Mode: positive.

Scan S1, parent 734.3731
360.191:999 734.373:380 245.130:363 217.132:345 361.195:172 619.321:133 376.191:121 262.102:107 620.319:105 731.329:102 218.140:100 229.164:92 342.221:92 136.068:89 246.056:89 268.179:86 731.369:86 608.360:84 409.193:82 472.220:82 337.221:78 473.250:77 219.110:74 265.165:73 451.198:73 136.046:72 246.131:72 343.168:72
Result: Candidate ion formulas, none certain: C38H56NO13+, score 0.11. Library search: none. Elutes at 287 s.

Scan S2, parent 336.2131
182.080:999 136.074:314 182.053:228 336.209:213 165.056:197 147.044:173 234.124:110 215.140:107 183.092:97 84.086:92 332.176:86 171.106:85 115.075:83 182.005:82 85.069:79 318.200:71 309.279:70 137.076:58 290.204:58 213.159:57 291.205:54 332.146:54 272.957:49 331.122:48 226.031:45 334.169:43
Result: [M+H]+ of C19H29NO4; a weak lead is C10:0 N-Acyl Tyrosine, CCCCCCCCCC(=O)NC(Cc1ccc(O)cc1)C(=O)O or something close to it. Likely class: Carboxylic acids and derivatives. Confidence 0.65. Elutes at 299 s.
Ranked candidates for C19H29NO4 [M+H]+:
- 43% C10:0 N-Acyl Tyrosine, CCCCCCCCCC(=O)NC(Cc1ccc(O)cc1)C(=O)O
- 57% something else
Fragment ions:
- 115.075 C6H11O2+
- 136.074 C8H10NO+
- 147.044 C9H7O2+
- 165.056 C9H9O3+
- 182.080 C9H12NO3+

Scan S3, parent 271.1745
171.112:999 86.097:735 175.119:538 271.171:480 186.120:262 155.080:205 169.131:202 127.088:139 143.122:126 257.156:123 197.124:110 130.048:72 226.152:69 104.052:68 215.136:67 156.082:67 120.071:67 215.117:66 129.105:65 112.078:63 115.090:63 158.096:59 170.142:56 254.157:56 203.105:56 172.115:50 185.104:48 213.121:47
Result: Small ions: 86.097 C5H12N+. Candidate ion formulas, none certain: C12H23N4O3+, score 0.12. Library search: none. Elutes at 113 s.

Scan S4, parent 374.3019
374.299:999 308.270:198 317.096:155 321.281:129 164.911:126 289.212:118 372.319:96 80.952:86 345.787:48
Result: Best ion formula, uncertain: C22H41NNaO2+. Another ion of the same compound would help confirm this. Elutes at 421 s.

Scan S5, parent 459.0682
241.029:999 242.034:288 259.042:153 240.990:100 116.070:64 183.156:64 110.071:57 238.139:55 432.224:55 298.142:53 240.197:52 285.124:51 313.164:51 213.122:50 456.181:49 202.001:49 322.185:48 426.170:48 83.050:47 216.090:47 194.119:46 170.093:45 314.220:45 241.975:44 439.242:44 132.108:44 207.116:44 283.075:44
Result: [2M+Na]+ of C12H10O2S; best candidate, uncertain: Diphenylsulfone, O=S(=O)(c1ccccc1)c1ccccc1. Another ion of the same compound would help confirm this. Confidence 0.55. Elutes at 266 s.
Fragment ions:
- 83.050 C5H7O+
- 240.990 C11H6NaO3S+

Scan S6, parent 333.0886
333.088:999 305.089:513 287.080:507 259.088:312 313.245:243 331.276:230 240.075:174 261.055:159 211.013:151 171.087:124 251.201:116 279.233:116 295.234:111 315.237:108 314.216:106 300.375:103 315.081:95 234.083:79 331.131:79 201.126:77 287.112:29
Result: Losses from the precursor: H2O to 315.081, C2H2O3 to 259.088. Formula: undetermined. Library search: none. Elutes at 269 s.

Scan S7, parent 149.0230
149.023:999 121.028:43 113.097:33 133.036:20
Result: The ion is C8H5O3+. Elutes at 280 s.

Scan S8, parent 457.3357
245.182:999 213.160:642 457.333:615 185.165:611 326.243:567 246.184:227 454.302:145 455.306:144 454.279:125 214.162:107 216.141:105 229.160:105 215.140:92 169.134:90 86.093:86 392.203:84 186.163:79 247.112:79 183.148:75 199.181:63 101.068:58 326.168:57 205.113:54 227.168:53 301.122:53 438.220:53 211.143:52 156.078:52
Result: Ion C23H45N4O5+, likely [M+H]+ of C23H44N4O5; structure open. This scan alone may not settle the call. Confidence 0.90. Elutes at 189 s.
Fragment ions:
- 169.134 C9H17N2O+
- 183.148 C10H19N2O+
- 185.165 C10H21N2O+
- 199.181 C11H23N2O+
- 211.143 C11H19N2O2+
- 213.160 C11H21N2O2+
- 215.140 C10H19N2O3+
- 229.160 C16H21O+
- 247.112 C18H15O+
- 326.243 C17H32N3O3+
- 457.333 precursor

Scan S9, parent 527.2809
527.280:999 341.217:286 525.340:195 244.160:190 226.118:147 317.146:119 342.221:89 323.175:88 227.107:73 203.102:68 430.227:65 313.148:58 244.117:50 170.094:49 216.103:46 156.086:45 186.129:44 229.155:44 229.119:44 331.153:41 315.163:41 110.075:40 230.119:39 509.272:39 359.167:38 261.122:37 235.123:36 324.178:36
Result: Best ion formula, uncertain: C23H39N6O8+. Another ion of the same compound would help confirm this. Confidence 0.65. Elutes at 83 s.
Fragment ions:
- 186.129 C13H16N+
- 216.103 C13H14NO2+
- 226.118 C10H16N3O3+
- 227.107 C15H15O2+
- 229.155 C11H21N2O3+
- 230.119 C14H16NO2+
- 235.123 C16H15N2+
- 261.122 C14H17N2O3+
- 323.175 C20H23N2O2+
- 430.227 C18H32N5O7+ (C5H7NO lost)
- 509.272 C23H37N6O7+ (H2O lost)
- 527.280 precursor

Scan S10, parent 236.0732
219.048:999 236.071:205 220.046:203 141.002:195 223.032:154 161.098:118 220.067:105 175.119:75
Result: Best ion formula, uncertain: C12H14NO2S+. Confidence 0.57. Elutes at 266 s.
Fragment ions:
- 141.002 C6H5O2S+ (C6H9N lost)
- 161.098 C11H13O+ (CHNOS lost)
- 219.048 C12H11O2S+ (NH3 lost)
- 236.071 precursor

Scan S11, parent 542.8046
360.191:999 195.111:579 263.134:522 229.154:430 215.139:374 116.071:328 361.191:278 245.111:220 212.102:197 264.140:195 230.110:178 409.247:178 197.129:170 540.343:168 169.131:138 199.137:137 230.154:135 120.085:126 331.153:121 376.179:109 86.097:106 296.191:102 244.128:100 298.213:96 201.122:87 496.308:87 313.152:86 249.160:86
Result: Small ions: 116.071 C5H10NO2+, 86.097 C5H12N+. Formula: undetermined. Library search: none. Elutes at 206 s.

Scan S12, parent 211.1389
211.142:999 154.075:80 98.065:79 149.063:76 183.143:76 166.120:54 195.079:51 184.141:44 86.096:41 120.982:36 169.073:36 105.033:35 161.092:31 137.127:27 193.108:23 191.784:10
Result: Losses from the precursor: CO to 183.143. Small ions: 86.096 C5H12N+. Formula: undetermined. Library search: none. Elutes at 309 s.

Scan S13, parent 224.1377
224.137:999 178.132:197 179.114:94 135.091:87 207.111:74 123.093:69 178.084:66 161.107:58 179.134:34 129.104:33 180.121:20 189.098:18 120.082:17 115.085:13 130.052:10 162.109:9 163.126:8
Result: Ion C11H18N3O2+, likely [M+H]+ of C11H17N3O2; structure open. Likely class: Carboxylic acids and derivatives. Confidence 0.90. Elutes at 49 s.
Fragment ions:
- 115.085 C5H11N2O+
- 120.082 C8H10N+
- 123.093 C7H11N2+
- 135.091 C8H11N2+ (C3H7NO2 lost)
- 161.107 C10H13N2+ (CH5NO2 lost)
- 178.084 C10H12NO2+ (CH6N2 lost)
- 178.132 C10H16N3+ (CH2O2 lost)
- 207.111 C11H15N2O2+ (NH3 lost)
- 224.137 precursor

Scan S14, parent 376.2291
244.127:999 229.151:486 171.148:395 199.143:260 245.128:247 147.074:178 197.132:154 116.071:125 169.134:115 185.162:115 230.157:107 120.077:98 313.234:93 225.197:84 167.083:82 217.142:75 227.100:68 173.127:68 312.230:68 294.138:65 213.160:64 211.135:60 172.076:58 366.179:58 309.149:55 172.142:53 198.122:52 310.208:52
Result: Small ions: 116.071 C5H10NO2+. Formula: undetermined. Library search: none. Elutes at 177 s.

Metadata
Species: Staphylococcus capitis
Mass spectrometer: maXis
Setting: healthy human skin isolate
Medium: Tryptic Soy Broth
Material: bacterial culture supernatant extract
Extract: methanol
Project: Staphylococcus healthy skin isolates
